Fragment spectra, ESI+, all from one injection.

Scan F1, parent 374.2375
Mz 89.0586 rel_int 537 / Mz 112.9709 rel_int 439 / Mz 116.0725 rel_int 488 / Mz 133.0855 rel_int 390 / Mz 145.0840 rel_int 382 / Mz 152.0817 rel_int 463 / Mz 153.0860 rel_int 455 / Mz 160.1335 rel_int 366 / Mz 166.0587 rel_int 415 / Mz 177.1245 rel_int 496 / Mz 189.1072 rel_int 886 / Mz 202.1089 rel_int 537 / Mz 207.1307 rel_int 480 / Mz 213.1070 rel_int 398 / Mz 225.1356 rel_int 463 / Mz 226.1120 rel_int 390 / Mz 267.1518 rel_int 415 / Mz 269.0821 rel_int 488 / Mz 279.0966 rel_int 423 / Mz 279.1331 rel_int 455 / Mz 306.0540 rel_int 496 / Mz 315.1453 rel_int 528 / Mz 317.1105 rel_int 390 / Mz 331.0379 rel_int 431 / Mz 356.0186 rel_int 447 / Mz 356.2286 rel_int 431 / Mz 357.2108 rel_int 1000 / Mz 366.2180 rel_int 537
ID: Neutral losses: NH3 to 357.2108, H2O to 356.2286. Low-mass fragments fit 89.0586 C4H9O2+. tR 2.3 min.

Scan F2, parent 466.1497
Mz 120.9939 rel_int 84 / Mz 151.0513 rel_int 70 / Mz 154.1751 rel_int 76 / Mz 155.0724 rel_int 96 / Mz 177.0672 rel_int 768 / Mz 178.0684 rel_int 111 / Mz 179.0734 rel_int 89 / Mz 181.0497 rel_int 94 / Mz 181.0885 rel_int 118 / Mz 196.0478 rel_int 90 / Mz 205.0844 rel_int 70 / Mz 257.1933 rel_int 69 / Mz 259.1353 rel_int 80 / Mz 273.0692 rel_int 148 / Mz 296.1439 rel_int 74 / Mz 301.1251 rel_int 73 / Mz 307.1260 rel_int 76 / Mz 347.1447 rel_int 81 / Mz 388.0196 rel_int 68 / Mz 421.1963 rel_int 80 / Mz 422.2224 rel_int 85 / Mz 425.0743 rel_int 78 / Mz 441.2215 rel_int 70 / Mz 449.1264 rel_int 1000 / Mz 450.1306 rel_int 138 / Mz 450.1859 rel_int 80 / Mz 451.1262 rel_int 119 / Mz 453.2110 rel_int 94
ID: Formula candidates: C20H29NNaO8S+ 0.20. tR 2.9 min.

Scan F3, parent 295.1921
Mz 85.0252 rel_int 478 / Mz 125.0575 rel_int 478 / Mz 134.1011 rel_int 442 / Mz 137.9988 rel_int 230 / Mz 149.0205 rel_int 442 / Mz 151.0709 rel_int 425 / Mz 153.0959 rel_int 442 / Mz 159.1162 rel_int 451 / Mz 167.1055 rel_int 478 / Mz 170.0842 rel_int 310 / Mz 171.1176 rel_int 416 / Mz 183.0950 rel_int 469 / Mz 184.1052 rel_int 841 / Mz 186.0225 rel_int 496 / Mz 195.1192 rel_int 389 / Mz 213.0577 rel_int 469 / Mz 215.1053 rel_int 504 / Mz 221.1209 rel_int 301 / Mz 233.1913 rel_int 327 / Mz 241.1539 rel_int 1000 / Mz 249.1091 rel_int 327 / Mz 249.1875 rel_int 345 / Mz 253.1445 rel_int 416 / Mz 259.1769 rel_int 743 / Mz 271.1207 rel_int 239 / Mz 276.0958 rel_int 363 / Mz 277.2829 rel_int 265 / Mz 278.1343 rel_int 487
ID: Neutral losses: C3H6 to 253.1445, CH2O2 to 249.1875. tR 3.7 min.

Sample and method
Organism or sample type: Homo sapiens
Instrument: maXis
Study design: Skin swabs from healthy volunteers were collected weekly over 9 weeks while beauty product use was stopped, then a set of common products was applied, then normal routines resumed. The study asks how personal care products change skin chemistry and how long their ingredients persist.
Method: C18 positive ESI, maXis Q-TOF
Treatment: personal products resumed
Material: skin swab, Arm
Time: week 9
Clinical group: healthy
Data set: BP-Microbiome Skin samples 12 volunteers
